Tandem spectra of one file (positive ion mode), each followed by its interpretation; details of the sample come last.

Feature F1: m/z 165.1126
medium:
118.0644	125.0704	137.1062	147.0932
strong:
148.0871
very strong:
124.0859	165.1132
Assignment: Best ion formula, uncertain: C8H13N4+. A better scan would help confirm this. Retention time: 571 s.
Annotated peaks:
124.0859 C6H10N3+ (C2H3N lost)
148.0871 C8H10N3+ (NH3 lost)
165.1132 C8H13N4+ precursor

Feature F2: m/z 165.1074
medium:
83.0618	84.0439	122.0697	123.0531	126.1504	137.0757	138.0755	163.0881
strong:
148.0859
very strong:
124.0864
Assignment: No confident match or formula. Retention time: 574 s.

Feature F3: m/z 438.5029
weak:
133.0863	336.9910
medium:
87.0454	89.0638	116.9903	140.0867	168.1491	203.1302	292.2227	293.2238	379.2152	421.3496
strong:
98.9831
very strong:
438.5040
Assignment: Likely inorganic or metal-containing ion. A better scan would help confirm this. Retention time: 574 s.

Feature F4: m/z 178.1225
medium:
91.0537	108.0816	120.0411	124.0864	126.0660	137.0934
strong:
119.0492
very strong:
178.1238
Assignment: Candidate ion formulas, none certain: C11H16NO+ (38% of fragment height). Mass differences fit C3H9N to 119.0492. Low-mass fragments fit 124.0864 C6H10N3+, 91.0537 C7H7+. Retention time: 574 s.

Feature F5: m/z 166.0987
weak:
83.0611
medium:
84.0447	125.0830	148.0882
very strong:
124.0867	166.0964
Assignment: Mass differences fit H2O to 148.0882. Low-mass fragments fit 84.0447 C4H6NO+. Retention time: 576 s.

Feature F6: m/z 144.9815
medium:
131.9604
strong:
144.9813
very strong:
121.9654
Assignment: Likely inorganic or metal-containing ion. Retention time: 580 s.

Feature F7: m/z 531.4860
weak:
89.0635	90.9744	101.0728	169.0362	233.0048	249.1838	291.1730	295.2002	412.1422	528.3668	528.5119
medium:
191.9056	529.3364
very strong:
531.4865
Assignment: Best ion formula, uncertain: C32H64N2NaO2+. This ion alone may not settle the call. Retention time: 581 s.

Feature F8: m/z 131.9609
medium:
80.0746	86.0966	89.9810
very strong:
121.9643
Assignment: Likely inorganic or metal-containing ion. Retention time: 585 s.

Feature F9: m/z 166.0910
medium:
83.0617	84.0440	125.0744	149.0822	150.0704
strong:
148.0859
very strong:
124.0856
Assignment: No annotation. Retention time: 600 s.

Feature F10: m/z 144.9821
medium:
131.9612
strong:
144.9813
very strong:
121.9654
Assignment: Likely inorganic or metal-containing ion. Retention time: 601 s.

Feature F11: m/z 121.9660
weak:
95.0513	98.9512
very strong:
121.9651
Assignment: Likely inorganic or metal-containing ion. A better scan would help confirm this. Retention time: 602 s.

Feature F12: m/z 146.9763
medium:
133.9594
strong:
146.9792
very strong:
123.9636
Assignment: Likely inorganic or metal-containing ion. Retention time: 606 s.

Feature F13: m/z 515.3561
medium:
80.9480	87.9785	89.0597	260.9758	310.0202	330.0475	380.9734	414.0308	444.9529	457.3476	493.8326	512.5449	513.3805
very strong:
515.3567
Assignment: Best ion formula, uncertain: C28H51O8+. A better scan would help confirm this. Retention time: 609 s.

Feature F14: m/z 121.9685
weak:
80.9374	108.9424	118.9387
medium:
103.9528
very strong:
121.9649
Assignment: Likely inorganic or metal-containing ion. Retention time: 609 s.

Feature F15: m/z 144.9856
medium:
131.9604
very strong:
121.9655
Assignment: Likely inorganic or metal-containing ion. A better scan would help confirm this. Retention time: 610 s.

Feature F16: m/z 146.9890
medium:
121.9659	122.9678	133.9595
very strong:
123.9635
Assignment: Likely inorganic or metal-containing ion. Retention time: 614 s.

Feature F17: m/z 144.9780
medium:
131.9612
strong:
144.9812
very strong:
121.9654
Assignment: Likely inorganic or metal-containing ion. A better scan would help confirm this. Retention time: 615 s.

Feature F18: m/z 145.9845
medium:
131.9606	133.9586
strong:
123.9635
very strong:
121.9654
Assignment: Likely inorganic or metal-containing ion. Retention time: 616 s.

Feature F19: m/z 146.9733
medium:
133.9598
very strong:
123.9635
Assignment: Likely inorganic or metal-containing ion. Retention time: 616 s.

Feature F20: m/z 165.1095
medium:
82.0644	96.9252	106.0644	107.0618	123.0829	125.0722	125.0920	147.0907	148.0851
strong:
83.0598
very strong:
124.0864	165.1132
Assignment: Low-mass fragments fit 83.0598 C4H7N2+, 82.0644 C5H8N+. Retention time: 617 s.

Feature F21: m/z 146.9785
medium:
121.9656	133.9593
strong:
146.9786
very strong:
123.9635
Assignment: Likely inorganic or metal-containing ion. Retention time: 618 s.

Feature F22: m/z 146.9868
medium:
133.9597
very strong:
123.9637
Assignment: Likely inorganic or metal-containing ion. Retention time: 620 s.

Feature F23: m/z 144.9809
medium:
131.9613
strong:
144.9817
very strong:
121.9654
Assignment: Likely inorganic or metal-containing ion. Retention time: 622 s.

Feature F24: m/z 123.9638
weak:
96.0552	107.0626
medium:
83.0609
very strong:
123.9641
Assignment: Likely inorganic or metal-containing ion. A better scan would help confirm this. Retention time: 622 s.

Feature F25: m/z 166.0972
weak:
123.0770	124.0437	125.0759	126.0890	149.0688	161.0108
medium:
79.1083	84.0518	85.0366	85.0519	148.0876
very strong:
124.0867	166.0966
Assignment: Ion C8H12N3O+, likely [M+H]+ of C8H11N3O; structure open. A better scan would help confirm this. Retention time: 622 s.
Annotated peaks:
124.0867 C6H10N3+ (C2H2O lost)
166.0966 C8H12N3O+ precursor

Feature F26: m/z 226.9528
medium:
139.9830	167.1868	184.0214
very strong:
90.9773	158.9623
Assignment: Likely inorganic or metal-containing ion. Retention time: 623 s.

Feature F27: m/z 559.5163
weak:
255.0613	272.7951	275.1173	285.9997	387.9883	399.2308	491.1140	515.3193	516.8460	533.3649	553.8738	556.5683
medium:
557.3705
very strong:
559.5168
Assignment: Best ion formula, uncertain: C34H68N2NaO2+. This ion alone may not settle the call. Retention time: 625 s.

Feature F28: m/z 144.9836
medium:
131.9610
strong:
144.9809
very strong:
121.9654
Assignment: Best ion formula, uncertain: C5H2N2NaS+. A better scan would help confirm this. Much of the strong signal is not assigned to this ion. Retention time: 629 s.

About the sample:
Species: Homo sapiens
Acquired on: maXis
Study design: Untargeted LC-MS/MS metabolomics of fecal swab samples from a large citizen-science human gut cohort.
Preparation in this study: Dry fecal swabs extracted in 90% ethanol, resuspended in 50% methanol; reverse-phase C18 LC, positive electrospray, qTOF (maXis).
Material: feces
Extract: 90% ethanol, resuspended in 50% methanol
Clinical group: unhealthy (not otherwise specified)
Project: AmericanGut3K dataset
